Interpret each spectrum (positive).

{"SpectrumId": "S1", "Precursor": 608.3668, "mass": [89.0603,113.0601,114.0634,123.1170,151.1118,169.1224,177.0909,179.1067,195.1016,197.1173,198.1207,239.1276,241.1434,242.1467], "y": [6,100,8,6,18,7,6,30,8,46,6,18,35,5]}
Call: Tentative composition C29H54NO12+. RT 828 s.
Fragment ions: 241.1434 = C13H21O4+; 239.1276 = C13H19O4+; 197.1173 = C11H17O3+; 195.1016 = C11H15O3+; 179.1067 = C11H15O2+; 177.0909 = C11H13O2+; 169.1224 = C10H17O2+; 151.1118 = C10H15O+; 123.1170 = C9H15+; 113.0601 = C6H9O2+; 89.0603 = C4H9O2+

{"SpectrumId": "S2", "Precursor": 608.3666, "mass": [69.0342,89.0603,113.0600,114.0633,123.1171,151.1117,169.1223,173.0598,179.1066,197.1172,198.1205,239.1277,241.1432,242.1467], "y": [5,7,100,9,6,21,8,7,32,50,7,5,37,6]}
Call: Tentative composition C29H54NO12+. RT 826 s.
Fragment ions: 241.1432 = C13H21O4+; 239.1277 = C13H19O4+; 197.1172 = C11H17O3+; 179.1066 = C11H15O2+; 173.0598 = C11H9O2+; 169.1223 = C10H17O2+; 151.1117 = C10H15O+; 123.1171 = C9H15+; 113.0600 = C6H9O2+; 89.0603 = C4H9O2+; 69.0342 = C4H5O+

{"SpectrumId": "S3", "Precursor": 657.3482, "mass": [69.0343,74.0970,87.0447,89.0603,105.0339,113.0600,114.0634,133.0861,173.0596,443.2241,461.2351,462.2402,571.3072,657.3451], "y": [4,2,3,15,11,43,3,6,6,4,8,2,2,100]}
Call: By mass alone: 89.0603 C4H9O2+, 87.0447 C4H7O2+, 74.0970 C4H12N+, 69.0343 C4H5O+. No formula scored well. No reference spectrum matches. RT 828 s.

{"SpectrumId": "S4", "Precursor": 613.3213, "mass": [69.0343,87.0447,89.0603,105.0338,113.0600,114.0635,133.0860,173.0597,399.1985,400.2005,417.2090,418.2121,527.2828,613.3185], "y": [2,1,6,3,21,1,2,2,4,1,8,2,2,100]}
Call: By mass alone: 89.0603 C4H9O2+, 87.0447 C4H7O2+, 69.0343 C4H5O+. No formula scored well. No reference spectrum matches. RT 822 s.

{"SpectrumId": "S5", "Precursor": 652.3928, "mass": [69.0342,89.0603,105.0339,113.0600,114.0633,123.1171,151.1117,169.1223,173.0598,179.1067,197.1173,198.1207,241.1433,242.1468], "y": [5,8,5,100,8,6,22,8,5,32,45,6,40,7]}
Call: By mass alone: 123.1171 C9H15+, 89.0603 C4H9O2+. No formula scored well. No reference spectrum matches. RT 826 s.

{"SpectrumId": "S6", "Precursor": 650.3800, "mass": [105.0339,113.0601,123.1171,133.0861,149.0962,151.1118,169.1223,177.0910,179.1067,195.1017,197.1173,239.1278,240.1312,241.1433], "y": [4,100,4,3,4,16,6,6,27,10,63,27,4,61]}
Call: Likely formula C31H52O13 ([M+NH4]+, ion C31H56NO13+). RT 825 s.
Fragment ions: 241.1433 = C13H21O4+; 239.1278 = C13H19O4+; 197.1173 = C11H17O3+; 195.1017 = C11H15O3+; 179.1067 = C11H15O2+; 177.0910 = C11H13O2+; 169.1223 = C10H17O2+; 151.1118 = C10H15O+; 113.0601 = C6H9O2+

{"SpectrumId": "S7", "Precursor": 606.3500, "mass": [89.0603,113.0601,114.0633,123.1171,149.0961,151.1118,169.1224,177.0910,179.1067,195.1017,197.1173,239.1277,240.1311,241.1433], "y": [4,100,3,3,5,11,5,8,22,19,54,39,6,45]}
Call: Candidate ion formulas, none certain: C29H52NO12+ (score 0.57, explains 91%). Assuming C29H52NO12+: fragment formulas: 241.1433 C13H21O4+, 239.1277 C13H19O4+, 197.1173 C11H17O3+, 195.1017 C11H15O3+, 179.1067 C11H15O2+, 177.0910 C11H13O2+, 169.1224 C10H17O2+, 151.1118 C10H15O+, 149.0961 C10H13O+, 113.0601 C6H9O2+, 89.0603 C4H9O2+. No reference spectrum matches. RT 825 s.

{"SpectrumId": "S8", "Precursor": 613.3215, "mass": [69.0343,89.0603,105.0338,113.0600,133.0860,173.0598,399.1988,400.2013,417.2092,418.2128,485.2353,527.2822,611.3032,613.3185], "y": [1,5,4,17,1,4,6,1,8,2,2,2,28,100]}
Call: By mass alone: 89.0603 C4H9O2+, 69.0343 C4H5O+. No formula scored well. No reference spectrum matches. RT 827 s.

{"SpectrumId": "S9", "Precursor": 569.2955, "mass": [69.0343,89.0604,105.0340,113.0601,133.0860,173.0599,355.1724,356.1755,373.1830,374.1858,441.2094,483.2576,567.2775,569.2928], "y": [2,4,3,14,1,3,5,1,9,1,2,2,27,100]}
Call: By mass alone: 89.0604 C4H9O2+, 69.0343 C4H5O+. No formula scored well. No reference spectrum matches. RT 828 s.

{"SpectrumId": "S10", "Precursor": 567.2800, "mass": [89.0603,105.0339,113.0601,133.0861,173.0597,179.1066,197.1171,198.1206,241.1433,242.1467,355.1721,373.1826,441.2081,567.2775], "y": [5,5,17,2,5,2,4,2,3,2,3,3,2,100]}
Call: By mass alone: 89.0603 C4H9O2+. No formula scored well. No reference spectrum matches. RT 822 s.

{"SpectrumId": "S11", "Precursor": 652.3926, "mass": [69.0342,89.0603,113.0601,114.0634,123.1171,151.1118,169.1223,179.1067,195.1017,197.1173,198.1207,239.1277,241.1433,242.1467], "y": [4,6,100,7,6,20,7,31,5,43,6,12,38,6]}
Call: By mass alone: 123.1171 C9H15+, 89.0603 C4H9O2+. No formula scored well. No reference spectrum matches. RT 825 s.

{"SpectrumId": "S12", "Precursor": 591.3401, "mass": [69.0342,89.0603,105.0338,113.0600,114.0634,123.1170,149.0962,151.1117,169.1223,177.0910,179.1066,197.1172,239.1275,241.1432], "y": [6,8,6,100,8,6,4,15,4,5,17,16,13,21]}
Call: By mass alone: 123.1170 C9H15+, 89.0603 C4H9O2+, 69.0342 C4H5O+. No formula scored well. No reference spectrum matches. RT 824 s.

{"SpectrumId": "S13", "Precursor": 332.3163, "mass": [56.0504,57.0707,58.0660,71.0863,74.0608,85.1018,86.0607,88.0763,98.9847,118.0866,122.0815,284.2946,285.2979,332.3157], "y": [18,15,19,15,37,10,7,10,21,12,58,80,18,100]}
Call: Composition C19H42NO3+; not identified further. Class: Organonitrogen compounds. This scan alone may not settle the call. RT 823 s.
Fragment ions: 332.3157 = C19H42NO3+ precursor; 284.2946 = C18H38NO+ (loss of CH4O2); 122.0815 = C4H12NO3+; 118.0866 = C5H12NO2+; 88.0763 = C4H10NO+; 86.0607 = C4H8NO+; 85.1018 = C6H13+; 74.0608 = C3H8NO+; 71.0863 = C5H11+; 58.0660 = C3H8N+; 57.0707 = C4H9+; 56.0504 = C3H6N+

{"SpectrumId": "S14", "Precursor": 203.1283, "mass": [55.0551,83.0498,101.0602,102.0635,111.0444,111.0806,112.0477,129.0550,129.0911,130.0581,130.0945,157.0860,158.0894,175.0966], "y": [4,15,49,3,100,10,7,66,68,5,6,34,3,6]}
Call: [M+H]+ of C10H18O4; best candidate, uncertain: Diethyl adipate, CCOC(=O)CCCCC(=O)OCC. Class: Fatty Acyls. RT 822 s.
Fragment ions: 175.0966 = C8H15O4+ (loss of C2H4); 157.0860 = C8H13O3+ (loss of C2H6O); 129.0911 = C7H13O2+ (loss of C3H6O2); 129.0550 = C6H9O3+ (loss of C4H10O); 111.0806 = C7H11O+ (loss of C3H8O3); 111.0444 = C6H7O2+ (loss of C4H12O2); 101.0602 = C5H9O2+; 83.0498 = C5H7O+
Chance of each structure for C10H18O4 [M+H]+: Diethyl adipate, CCOC(=O)CCCCC(=O)OCC (58%); other (42%)

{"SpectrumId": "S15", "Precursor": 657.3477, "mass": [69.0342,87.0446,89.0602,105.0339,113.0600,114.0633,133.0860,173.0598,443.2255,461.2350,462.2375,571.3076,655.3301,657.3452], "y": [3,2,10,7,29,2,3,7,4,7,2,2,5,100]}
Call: By mass alone: 89.0602 C4H9O2+, 87.0446 C4H7O2+, 69.0342 C4H5O+. No formula scored well. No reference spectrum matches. RT 827 s.

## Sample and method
Source: Theonella swinhoei
Acquired on: Q Exactive
This injection: strain: yellow chemotype
Project: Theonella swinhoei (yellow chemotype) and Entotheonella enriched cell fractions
